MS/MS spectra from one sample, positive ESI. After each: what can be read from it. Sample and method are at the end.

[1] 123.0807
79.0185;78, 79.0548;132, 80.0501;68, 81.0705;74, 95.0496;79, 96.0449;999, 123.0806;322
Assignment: C8H11O+; most likely C8H10O as [M+H]+. No structure assigned. It comes off at 7.0 min.

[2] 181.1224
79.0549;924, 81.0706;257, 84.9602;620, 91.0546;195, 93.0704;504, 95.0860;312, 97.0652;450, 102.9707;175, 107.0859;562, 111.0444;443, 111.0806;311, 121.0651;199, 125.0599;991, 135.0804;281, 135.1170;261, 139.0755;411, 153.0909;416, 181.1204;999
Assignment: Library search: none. Formula: undetermined. Losses from the precursor: C2H4 to 153.0909, C3H6 to 139.0755, C2H6O to 135.0804, C4H8 to 125.0599. Low-mass fragments fit 139.0755 C8H11O2+, 135.1170 C10H15+, 135.0804 C9H11O+, 125.0599 C7H9O2+, 121.0651 C8H9O+, 111.0806 C7H11O+, 111.0444 C6H7O2+, 107.0859 C8H11+, 97.0652 C6H9O+, 95.0860 C7H11+, 93.0704 C7H9+, 91.0546 C7H7+. Often a marker: 91.0546 (benzyl or tropylium); isomers are possible. It comes off at 7.0 min.

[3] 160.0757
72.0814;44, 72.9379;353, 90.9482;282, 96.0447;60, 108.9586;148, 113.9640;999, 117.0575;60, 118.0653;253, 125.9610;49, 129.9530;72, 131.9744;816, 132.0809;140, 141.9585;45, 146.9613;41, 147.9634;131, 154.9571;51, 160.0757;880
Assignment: Ion formula C10H10NO+; adduct and structure open. A better scan would help confirm this. Some main peaks are unassigned, so the spectrum may be mixed. It comes off at 7.0 min.

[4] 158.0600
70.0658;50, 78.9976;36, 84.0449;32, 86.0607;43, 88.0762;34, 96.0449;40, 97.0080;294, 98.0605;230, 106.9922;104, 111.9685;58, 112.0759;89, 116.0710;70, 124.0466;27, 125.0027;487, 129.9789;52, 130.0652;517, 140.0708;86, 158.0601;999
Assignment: [M+H-H2O]+ of C10H9NO2, probably Indole-3-acetic acid, O=C(O)Cc1c[nH]c2ccccc12. It comes off at 7.0 min.

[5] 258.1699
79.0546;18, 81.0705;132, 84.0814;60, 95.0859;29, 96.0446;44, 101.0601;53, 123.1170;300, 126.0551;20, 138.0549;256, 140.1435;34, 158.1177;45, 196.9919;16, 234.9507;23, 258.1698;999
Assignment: C13H24NO4+; most likely C13H23NO4 as [M+H]+. No structure assigned. It comes off at 7.1 min.
Structure candidates for C13H23NO4 [M+H]+, most likely first: 0.10 4-oxo-4-(2,2,6,6-tetramethylpiperidin-4-yl)oxybutanoic acid, CC1(C)CC(OC(=O)CCC(=O)O)CC(C)(C)N1; 0.90 something else
Assigned peaks: 79.0546 C6H7+; 81.0705 C6H9+; 84.0814 C5H10N+; 95.0859 C7H11+; 96.0446 C5H6NO+; 101.0601 C5H9O2+; 123.1170 C9H15+; 126.0551 C6H8NO2+; 138.0549 C7H8NO2+; 140.1435 C9H18N+; 158.1177 C8H16NO2+; 258.1698 precursor

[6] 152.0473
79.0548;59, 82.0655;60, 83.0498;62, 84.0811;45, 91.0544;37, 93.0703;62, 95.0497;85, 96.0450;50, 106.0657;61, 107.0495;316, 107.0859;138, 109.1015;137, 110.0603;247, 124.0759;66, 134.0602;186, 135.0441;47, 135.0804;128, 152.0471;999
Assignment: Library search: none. Formula: undetermined. Low-mass fragments fit 107.0495 C7H7O+, 96.0450 C5H6NO+, 95.0497 C6H7O+, 91.0544 C7H7+, 84.0811 C5H10N+, 79.0548 C6H7+. It comes off at 7.1 min.

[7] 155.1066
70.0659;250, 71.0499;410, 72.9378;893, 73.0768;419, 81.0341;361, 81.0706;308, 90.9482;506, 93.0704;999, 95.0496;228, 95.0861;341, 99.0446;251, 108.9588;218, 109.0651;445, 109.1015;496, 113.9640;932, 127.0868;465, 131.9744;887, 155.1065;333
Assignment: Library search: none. Formula: undetermined. Losses from the precursor: CH2O2 to 109.1015, C2H6O to 109.0651, C4H8 to 99.0446, C2H4O2 to 95.0861. Low-mass fragments fit 127.0868 C6H11N2O+, 109.1015 C8H13+, 109.0651 C7H9O+, 99.0446 C5H7O2+, 95.0861 C7H11+, 95.0496 C6H7O+, 93.0704 C7H9+, 81.0341 C5H5O+. It comes off at 7.1 min.

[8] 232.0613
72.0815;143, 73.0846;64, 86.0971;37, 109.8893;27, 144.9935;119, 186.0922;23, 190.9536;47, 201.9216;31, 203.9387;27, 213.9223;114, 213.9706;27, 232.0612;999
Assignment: Best ion formula, uncertain: C7H15NNaO4S+. This ion alone may not settle the call. It comes off at 7.1 min.

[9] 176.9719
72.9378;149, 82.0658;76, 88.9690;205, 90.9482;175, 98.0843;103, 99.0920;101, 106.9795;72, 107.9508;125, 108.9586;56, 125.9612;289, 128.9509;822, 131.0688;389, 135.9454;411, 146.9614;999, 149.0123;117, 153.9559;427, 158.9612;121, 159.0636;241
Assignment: Likely inorganic or metal-containing ion. It comes off at 7.1 min.

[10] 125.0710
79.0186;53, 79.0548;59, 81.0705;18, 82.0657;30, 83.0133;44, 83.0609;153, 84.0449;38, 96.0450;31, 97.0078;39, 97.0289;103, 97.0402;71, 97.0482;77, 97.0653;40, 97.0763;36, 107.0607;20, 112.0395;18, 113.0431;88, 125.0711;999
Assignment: C6H9N2O+; most likely C6H8N2O as [M+H]+. No structure assigned. It comes off at 7.1 min.

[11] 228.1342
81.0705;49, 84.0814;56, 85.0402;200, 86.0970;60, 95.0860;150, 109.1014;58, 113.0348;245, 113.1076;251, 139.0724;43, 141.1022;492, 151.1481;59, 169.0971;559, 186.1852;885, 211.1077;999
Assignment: C10H18N3O3+; most likely C10H17N3O3 as [M+H]+. No structure assigned. It comes off at 7.2 min.
Structure candidates for C10H17N3O3 [M+H]+, most likely first: 0.39 Cordycedipeptide A, CCC(C)C1NC(=O)C(CC(N)=O)NC1=O; 0.20 CC(C)CC1NC(=O)C(CC(N)=O)NC1=O; 0.41 something else
Assigned peaks: 81.0705 C6H9+; 84.0814 C5H10N+; 85.0402 C3H5N2O+; 86.0970 C5H12N+; 95.0860 C7H11+; 109.1014 C8H13+; 113.0348 C4H5N2O2+; 113.1076 C6H13N2+; 141.1022 C7H13N2O+ (C3H5NO2 lost); 169.0971 C8H13N2O2+ (C2H5NO lost); 211.1077 C10H15N2O3+ (NH3 lost)

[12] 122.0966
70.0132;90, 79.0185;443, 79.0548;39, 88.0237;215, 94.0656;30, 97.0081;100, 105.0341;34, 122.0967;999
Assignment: Best ion formula, uncertain: C8H12N+. The call may need more than this one scan. It comes off at 7.2 min.

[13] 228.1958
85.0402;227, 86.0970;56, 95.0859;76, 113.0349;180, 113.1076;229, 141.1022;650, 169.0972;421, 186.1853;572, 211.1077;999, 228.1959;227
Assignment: C13H26NO2+; most likely C13H25NO2 as [M+H]+. No structure assigned. Some main peaks are unassigned, so the spectrum may be mixed. It comes off at 7.3 min.

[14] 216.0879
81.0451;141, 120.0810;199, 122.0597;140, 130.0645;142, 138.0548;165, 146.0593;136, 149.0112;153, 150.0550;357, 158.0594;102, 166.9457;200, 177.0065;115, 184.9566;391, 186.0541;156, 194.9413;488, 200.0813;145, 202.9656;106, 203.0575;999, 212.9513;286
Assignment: Ion formula C10H10N5O+; adduct and structure open. A better scan would help confirm this. Some main peaks are unassigned, so the spectrum may be mixed. It comes off at 7.4 min.

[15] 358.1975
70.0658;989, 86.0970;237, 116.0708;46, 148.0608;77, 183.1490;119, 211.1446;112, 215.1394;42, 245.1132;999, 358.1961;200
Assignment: Tentatively Ile-Pro-Glu, CCC(C)C(N)C(=O)N1CCCC1C(=O)NC(CCC(=O)O)C(=O)O or a related isomer (C16H27N3O6, [M+H]+). It comes off at 7.4 min.
Structure candidates for C16H27N3O6 [M+H]+, most likely first: 0.13 Ile-Pro-Glu, CCC(C)C(N)C(=O)N1CCCC1C(=O)NC(CCC(=O)O)C(=O)O; 0.10 Leu-Pro-Glu, CC(C)CC(N)C(=O)N1CCCC1C(=O)NC(CCC(=O)O)C(=O)O; 0.77 something else
Assigned peaks: 70.0658 C4H8N+; 86.0970 C5H12N+; 116.0708 C5H10NO2+; 148.0608 C5H10NO4+; 183.1490 C10H19N2O+; 211.1446 C11H19N2O2+; 215.1394 C10H19N2O3+; 245.1132 C10H17N2O5+; 358.1961 precursor

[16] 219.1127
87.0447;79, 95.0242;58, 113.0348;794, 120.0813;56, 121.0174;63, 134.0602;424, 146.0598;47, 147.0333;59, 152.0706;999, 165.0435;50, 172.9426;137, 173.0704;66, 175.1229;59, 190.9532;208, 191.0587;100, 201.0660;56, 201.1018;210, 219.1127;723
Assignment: C12H15N2O2+; most likely C12H14N2O2 as [M+H]+. No structure assigned. It comes off at 7.4 min.
Assigned peaks: 87.0447 C4H7O2+; 95.0242 C4H3N2O+; 113.0348 C4H5N2O2+; 120.0813 C8H10N+ (C4H5NO2 lost); 134.0602 C8H8NO+ (C4H7NO lost); 146.0598 C9H8NO+ (C3H7NO lost); 152.0706 C8H10NO2+ (C4H5N lost); 173.0704 C10H9N2O+ (C2H6O lost); 175.1229 C11H15N2+ (CO2 lost); 201.1018 C12H13N2O+ (H2O lost); 219.1127 precursor

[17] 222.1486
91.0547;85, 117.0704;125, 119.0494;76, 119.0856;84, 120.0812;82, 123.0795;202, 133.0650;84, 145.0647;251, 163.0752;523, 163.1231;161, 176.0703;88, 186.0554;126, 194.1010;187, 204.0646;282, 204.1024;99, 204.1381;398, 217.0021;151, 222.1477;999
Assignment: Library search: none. Formula: undetermined. Losses from the precursor: H2O to 204.1381, C3H9N to 163.0752. Low-mass fragments fit 163.1231 C10H15N2+, 120.0812 C8H10N+, 119.0856 C9H11+, 117.0704 C9H9+, 91.0547 C7H7+. Often a marker: 120.0812 (phenylalanine immonium), 91.0547 (benzyl or tropylium); isomers are possible. It comes off at 7.4 min.

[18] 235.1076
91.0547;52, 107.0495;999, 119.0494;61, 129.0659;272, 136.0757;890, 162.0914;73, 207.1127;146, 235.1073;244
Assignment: Tentatively cyclo(L-Tyr-Ala), CC1NC(=O)C(Cc2ccc(O)cc2)NC1=O or a related isomer (C12H14N2O3, [M+H]+). Likely class: Carboxylic acids and derivatives. It comes off at 7.4 min.
Structure candidates for C12H14N2O3 [M+H]+, most likely first: 0.69 cyclo(L-Tyr-Ala), CC1NC(=O)C(Cc2ccc(O)cc2)NC1=O; 0.03 CC(O)C1=NC(Cc2ccc(O)cc2)C(=O)N1 (in silico); 0.28 something else
Assigned peaks: 91.0547 C7H7+; 107.0495 C7H7O+; 119.0494 C8H7O+; 129.0659 C5H9N2O2+; 136.0757 C8H10NO+ (C4H5NO2 lost); 162.0914 C10H12NO+ (C2H3NO2 lost); 207.1127 C11H15N2O2+ (CO lost); 235.1073 precursor

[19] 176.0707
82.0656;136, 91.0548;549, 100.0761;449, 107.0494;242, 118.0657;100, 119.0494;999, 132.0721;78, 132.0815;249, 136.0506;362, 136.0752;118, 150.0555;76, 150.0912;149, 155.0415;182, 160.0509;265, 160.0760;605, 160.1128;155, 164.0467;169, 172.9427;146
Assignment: Ion formula C10H10NO2+; adduct and structure open. It comes off at 7.4 min.

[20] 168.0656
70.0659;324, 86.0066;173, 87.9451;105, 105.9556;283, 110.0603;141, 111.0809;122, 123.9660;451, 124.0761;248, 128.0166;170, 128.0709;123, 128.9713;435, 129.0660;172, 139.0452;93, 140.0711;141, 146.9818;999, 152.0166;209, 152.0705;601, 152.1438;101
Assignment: Best ion formula, uncertain: C8H10NO3+. Some main peaks are unassigned, so the spectrum may be mixed. It comes off at 7.5 min.

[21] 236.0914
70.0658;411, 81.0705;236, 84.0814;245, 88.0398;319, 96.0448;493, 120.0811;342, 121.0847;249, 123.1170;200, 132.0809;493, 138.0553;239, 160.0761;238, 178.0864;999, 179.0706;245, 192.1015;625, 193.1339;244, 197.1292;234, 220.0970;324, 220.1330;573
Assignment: Best ion formula, uncertain: C12H14NO4+. It comes off at 7.5 min.
Assigned peaks: 70.0658 C4H8N+; 81.0705 C6H9+; 84.0814 C5H10N+; 88.0398 C3H6NO2+; 96.0448 C5H6NO+; 120.0811 C8H10N+; 132.0809 C9H10N+; 138.0553 C7H8NO2+ (C5H6O2 lost); 160.0761 C10H10NO+ (C2H4O3 lost); 178.0864 C10H12NO2+ (C2H2O2 lost); 179.0706 C10H11O3+ (C2H3NO lost); 192.1015 C11H14NO2+ (CO2 lost)

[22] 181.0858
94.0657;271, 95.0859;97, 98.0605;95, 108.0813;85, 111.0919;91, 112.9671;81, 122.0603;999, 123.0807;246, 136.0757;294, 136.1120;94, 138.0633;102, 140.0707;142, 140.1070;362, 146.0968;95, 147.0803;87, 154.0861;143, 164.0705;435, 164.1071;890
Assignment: Best ion formula, uncertain: C10H13O3+. Some main peaks are unassigned, so the spectrum may be mixed. It comes off at 7.5 min.

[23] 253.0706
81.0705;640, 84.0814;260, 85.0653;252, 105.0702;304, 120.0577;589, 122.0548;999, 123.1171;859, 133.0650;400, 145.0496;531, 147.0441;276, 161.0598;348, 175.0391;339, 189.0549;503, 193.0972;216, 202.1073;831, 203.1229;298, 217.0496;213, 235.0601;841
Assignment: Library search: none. Formula: undetermined. Losses from the precursor: H2O to 235.0601, 2 H2O to 217.0496, CH2O2 + H2O to 189.0549. Low-mass fragments fit 145.0496 C6H9O4+, 105.0702 C8H9+, 85.0653 C5H9O+, 81.0705 C6H9+. It comes off at 7.6 min.

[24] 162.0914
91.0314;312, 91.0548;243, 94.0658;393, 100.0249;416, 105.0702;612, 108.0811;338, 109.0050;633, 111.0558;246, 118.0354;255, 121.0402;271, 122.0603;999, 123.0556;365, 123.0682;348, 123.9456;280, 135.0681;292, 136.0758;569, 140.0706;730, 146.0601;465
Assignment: C10H12NO+; most likely C10H11NO as [M+H]+. No structure assigned. Some main peaks are unassigned, so the spectrum may be mixed. It comes off at 7.6 min.

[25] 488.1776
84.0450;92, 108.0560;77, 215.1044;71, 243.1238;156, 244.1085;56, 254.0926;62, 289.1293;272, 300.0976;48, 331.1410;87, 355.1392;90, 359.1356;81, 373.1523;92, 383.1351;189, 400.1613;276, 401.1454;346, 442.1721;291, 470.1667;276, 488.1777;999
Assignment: Best ion formula, uncertain: C22H26N5O8+. It comes off at 7.6 min.
Assigned peaks: 84.0450 C4H6NO+; 108.0560 C5H6N3+; 244.1085 C13H14N3O2+; 254.0926 C14H12N3O2+; 300.0976 C15H14N3O4+; 331.1410 C16H19N4O4+; 355.1392 C17H23O8+; 359.1356 C17H19N4O5+; 373.1523 C18H21N4O5+; 383.1351 C19H19N4O5+; 400.1613 C19H22N5O5+ (C3H4O3 lost); 401.1454 C19H21N4O6+ (C3H5NO2 lost); 442.1721 C21H24N5O6+ (CH2O2 lost); 470.1667 C22H24N5O7+ (H2O lost); 488.1777 precursor

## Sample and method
Mass spectrometer: Q Exactive
Study design: Streptomyces scabiei 87.22 was grown on three media (modified MYM, YMS and OBA) and extracted with ethyl acetate. Medium-only controls were run alongside cultures to separate strain metabolites from medium background.
Medium: OBA agar
Extract: ethyl acetate
Run type: medium control
Title: Streptomyces scabiei 87.22 MYMm/YMSm/OBA positive and negative ionization mode
Tags: plant pathogen Streptomyces scabiei
